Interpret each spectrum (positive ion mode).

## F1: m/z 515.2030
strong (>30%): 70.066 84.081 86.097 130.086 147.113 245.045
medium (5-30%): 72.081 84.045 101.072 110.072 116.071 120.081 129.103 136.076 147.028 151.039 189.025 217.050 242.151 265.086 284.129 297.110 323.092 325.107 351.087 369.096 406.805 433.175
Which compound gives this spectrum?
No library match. Ranked ion formulas (unconfirmed): C26H31N2O9+ (96% of fragment height). By mass alone: 147.113 C6H15N2O2+, 130.086 C6H12NO2+, 129.103 C6H13N2O+, 120.081 C8H10N+, 116.071 C5H10NO2+, 110.072 C5H8N3+, 101.072 C4H9N2O+, 86.097 C5H12N+, 84.081 C5H10N+, 84.045 C4H6NO+, 72.081 C4H10N+, 70.066 C4H8N+. Commonly read as 86.097 (leucine or isoleucine immonium), 84.081 (lysine or pipecolate immonium), 84.045 (glutamate or glutamine fragment), though other structures fit. Retention time: 150 s.

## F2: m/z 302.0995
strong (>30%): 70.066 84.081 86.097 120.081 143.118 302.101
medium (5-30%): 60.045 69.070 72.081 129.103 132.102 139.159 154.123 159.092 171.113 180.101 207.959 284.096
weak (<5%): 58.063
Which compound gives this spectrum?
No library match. Ranked ion formulas (unconfirmed): C12H20N3O2S2+ (76% of fragment height). By mass alone: 171.113 C8H15N2O2+, 159.092 C10H11N2+, 143.118 C7H15N2O+, 132.102 C6H14NO2+, 129.103 C6H13N2O+, 120.081 C8H10N+, 86.097 C5H12N+, 84.081 C5H10N+, 72.081 C4H10N+, 69.070 C5H9+, 60.045 C2H6NO+. Commonly read as 120.081 (phenylalanine immonium), 86.097 (leucine or isoleucine immonium), 84.081 (lysine or pipecolate immonium), though other structures fit. Retention time: 151 s.

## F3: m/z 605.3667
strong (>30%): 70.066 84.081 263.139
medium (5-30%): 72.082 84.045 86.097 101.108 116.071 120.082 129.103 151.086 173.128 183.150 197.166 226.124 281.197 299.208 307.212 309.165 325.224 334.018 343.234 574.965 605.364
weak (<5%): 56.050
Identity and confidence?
Best ion formula, uncertain: C30H49N6O7+. Confidence 0.65. Retention time: 153 s.
Ranked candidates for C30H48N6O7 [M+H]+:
8% CC(C)CC(N)C(=O)NC(CCCCN)C(=O)NC(C(=O)N1CCCC1C(=O)NC(Cc1ccccc1)C(=O)O)C(C)O (in silico)
3% CC(C)CC(NC(=O)C(Cc1ccccc1)NC(=O)C1CCCN1C(=O)C(N)C(C)O)C(=O)NC(CCCCN)C(=O)O
89% something else
Annotated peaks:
605.364 precursor
343.234 C16H31N4O4+
307.212 C15H31O6+
299.208 C14H27N4O3+
263.139 C14H19N2O3+
197.166 C11H21N2O+
183.150 C10H19N2O+
173.128 C8H17N2O2+
151.086 C8H11N2O+
129.103 C6H13N2O+
120.082 C8H10N+
116.071 C5H10NO2+
101.108 C5H13N2+
86.097 C5H12N+
84.081 C5H10N+
84.045 C4H6NO+
72.082 C4H10N+
70.066 C4H8N+
56.050 C3H6N+

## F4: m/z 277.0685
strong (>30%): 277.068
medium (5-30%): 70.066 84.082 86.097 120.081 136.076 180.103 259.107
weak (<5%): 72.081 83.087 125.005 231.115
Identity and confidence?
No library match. No confident formula. By mass alone: 86.097 C5H12N+, 84.082 C5H10N+, 72.081 C4H10N+. Commonly read as 86.097 (leucine or isoleucine immonium), 84.082 (lysine or pipecolate immonium), though other structures fit. Retention time: 154 s.

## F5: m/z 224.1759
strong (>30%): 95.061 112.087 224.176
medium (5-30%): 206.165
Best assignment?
[M+H]+ of C12H21N3O; a weak lead is N-[2-(1H-imidazol-5-yl)ethyl]heptanamide, CCCCCCC(=O)NCCc1cnc[nH]1 or something close to it. Class: Fatty Acyls. Confidence 0.61. Retention time: 155 s.
Annotated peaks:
224.176 precursor
206.165 C12H20N3+ (loss of H2O)
112.087 C5H10N3+
95.061 C5H7N2+

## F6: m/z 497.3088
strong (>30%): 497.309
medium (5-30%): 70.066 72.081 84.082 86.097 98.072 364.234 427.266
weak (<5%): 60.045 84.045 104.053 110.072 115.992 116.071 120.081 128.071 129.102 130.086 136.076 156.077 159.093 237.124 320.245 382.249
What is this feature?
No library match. No confident formula. By mass alone: 156.077 C6H10N3O2+, 136.076 C8H10NO+, 128.071 C6H10NO2+, 120.081 C8H10N+, 116.071 C5H10NO2+, 86.097 C5H12N+, 84.082 C5H10N+, 84.045 C4H6NO+, 72.081 C4H10N+, 60.045 C2H6NO+. Commonly read as 136.076 (tyrosine immonium), 120.081 (phenylalanine immonium), 86.097 (leucine or isoleucine immonium), though other structures fit. Retention time: 156 s.

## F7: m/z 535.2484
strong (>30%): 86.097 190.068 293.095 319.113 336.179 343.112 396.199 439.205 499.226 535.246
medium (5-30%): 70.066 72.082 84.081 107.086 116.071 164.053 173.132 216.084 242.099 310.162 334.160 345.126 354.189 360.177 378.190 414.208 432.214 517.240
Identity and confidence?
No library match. Ranked ion formulas (unconfirmed): C27H39N2O7S+ (100% of fragment height). Losses from the precursor: H2O to 517.240. By mass alone: 173.132 C13H17+, 116.071 C5H10NO2+, 107.086 C8H11+, 86.097 C5H12N+, 84.081 C5H10N+, 72.082 C4H10N+, 70.066 C4H8N+. Commonly read as 86.097 (leucine or isoleucine immonium), 84.081 (lysine or pipecolate immonium), 70.066 (proline immonium), though other structures fit. Retention time: 163 s.

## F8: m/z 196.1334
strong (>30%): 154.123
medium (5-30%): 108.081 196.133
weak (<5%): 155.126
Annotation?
Best ion formula, uncertain: C11H18NO2+. Confidence 0.60. Retention time: 170 s.
Annotated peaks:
196.133 precursor
154.123 C9H16NO+ (loss of C2H2O)
108.081 C7H10N+ (loss of C4H8O2)

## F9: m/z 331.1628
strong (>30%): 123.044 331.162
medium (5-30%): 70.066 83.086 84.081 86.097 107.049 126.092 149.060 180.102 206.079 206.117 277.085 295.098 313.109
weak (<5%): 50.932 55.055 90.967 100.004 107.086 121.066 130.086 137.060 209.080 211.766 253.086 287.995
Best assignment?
Best ion formula, uncertain: C16H24N2NaO4+. Confidence 0.55. Retention time: 180 s.
Annotated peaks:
331.162 precursor
209.080 C11H13O4+
206.079 C9H13NNaO3+
180.102 C10H14NO2+
149.060 C9H9O2+
137.060 C8H9O2+
130.086 C6H12NO2+
126.092 C7H12NO+
123.044 C7H7O2+
121.066 C8H9O+
107.086 C8H11+
107.049 C7H7O+
100.004 C3H2NO3+
86.097 C5H12N+
84.081 C5H10N+
83.086 C6H11+
70.066 C4H8N+
55.055 C4H7+

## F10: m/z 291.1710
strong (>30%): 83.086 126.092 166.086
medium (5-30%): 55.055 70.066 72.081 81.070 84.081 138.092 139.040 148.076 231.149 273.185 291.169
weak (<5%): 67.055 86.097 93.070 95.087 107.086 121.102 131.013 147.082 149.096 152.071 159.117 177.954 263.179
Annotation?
Best ion formula, uncertain: C16H23N2O3+. Confidence 0.68. Retention time: 180 s.
Annotated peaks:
291.169 precursor
231.149 C14H19N2O+ (loss of C2H4O2)
166.086 C9H12NO2+
149.096 C10H13O+
148.076 C9H10NO+
139.040 C7H7O3+
138.092 C8H12NO+
126.092 C7H12NO+
107.086 C8H11+
93.070 C7H9+
84.081 C5H10N+
83.086 C6H11+
81.070 C6H9+
72.081 C4H10N+
70.066 C4H8N+
55.055 C4H7+

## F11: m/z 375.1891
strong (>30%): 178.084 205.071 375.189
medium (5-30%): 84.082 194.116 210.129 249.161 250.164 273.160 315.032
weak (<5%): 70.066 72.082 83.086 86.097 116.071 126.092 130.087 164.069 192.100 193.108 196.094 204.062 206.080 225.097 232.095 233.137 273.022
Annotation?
Best ion formula, uncertain: C18H28N2NaO5+. Confidence 0.66. Retention time: 182 s.
Annotated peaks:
375.189 precursor
273.160 C16H21N2O2+
249.161 C14H21N2O2+
232.095 C11H15NNaO3+
210.129 C15H16N+
206.080 C9H13NNaO3+
205.071 C9H12NNaO3+•
194.116 C9H17NNaO2+
192.100 C9H15NNaO2+
178.084 C8H13NNaO2+
164.069 C7H11NNaO2+
126.092 C7H12NO+
116.071 C5H10NO2+
86.097 C5H12N+
84.082 C5H10N+
72.082 C4H10N+
70.066 C4H8N+

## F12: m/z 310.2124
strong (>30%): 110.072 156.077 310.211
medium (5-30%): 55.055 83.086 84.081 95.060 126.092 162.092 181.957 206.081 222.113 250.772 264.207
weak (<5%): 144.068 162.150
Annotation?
Tentatively C10:0 N-Acyl Histidine, CCCCCCCCCC(=O)NC(Cc1cnc[nH]1)C(=O)O (C16H27N3O3, [M+H]+). Class: Carboxylic acids and derivatives. Confidence 0.58. Retention time: 213 s.
Ranked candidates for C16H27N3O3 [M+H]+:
58% C10:0 N-Acyl Histidine, CCCCCCCCCC(=O)NC(Cc1cnc[nH]1)C(=O)O
42% something else
Annotated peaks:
310.211 precursor
264.207 C15H26N3O+ (loss of CH2O2)
222.113 C12H16NO3+ (loss of C4H12N2)
162.150 C8H20NO2+
162.092 C10H12NO+
156.077 C6H10N3O2+
126.092 C7H12NO+
110.072 C5H8N3+
95.060 C5H7N2+
84.081 C5H10N+
83.086 C6H11+
55.055 C4H7+

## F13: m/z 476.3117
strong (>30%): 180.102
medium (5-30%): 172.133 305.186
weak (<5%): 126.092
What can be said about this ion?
Best ion formula, uncertain: C26H42N3O5+. Confidence 0.57. Retention time: 218 s.
Annotated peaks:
305.186 C17H25N2O3+
180.102 C10H14NO2+
172.133 C9H18NO2+

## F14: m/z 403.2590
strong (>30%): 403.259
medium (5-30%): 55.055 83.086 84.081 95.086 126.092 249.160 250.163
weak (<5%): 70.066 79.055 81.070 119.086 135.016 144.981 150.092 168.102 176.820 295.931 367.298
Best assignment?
Best ion formula, uncertain: C23H35N2O4+. Confidence 0.57. Retention time: 219 s.
Annotated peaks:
403.259 precursor
249.160 C14H21N2O2+
168.102 C9H14NO2+
150.092 C9H12NO+
126.092 C7H12NO+
119.086 C9H11+
95.086 C7H11+
84.081 C5H10N+
83.086 C6H11+
81.070 C6H9+
79.055 C6H7+
70.066 C4H8N+
55.055 C4H7+

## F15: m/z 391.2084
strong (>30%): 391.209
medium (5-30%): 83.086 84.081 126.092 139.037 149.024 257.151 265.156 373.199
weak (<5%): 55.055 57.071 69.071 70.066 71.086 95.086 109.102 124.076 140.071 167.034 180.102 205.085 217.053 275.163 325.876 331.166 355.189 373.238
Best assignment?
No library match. No confident formula. Losses from the precursor: H2O to 373.199, 2 H2O to 355.189. By mass alone: 140.071 C7H10NO2+, 126.092 C7H12NO+, 109.102 C8H13+, 95.086 C7H11+, 84.081 C5H10N+, 83.086 C6H11+, 71.086 C5H11+, 70.066 C4H8N+, 69.071 C5H9+, 57.071 C4H9+, 55.055 C4H7+. Commonly read as 84.081 (lysine or pipecolate immonium), though other structures fit. Retention time: 221 s.

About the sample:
Sample origin: Homo sapiens
MS platform: Q Exactive
Study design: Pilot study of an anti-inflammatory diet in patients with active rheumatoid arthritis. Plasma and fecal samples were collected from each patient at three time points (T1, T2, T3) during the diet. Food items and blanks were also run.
Clinical group: rheumatoid arthritis
Material: feces
Method: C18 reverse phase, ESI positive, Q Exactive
Treatment: anti-inflammatory diet
Time: visit T3
Extract: methanol-water (1:1)
Study: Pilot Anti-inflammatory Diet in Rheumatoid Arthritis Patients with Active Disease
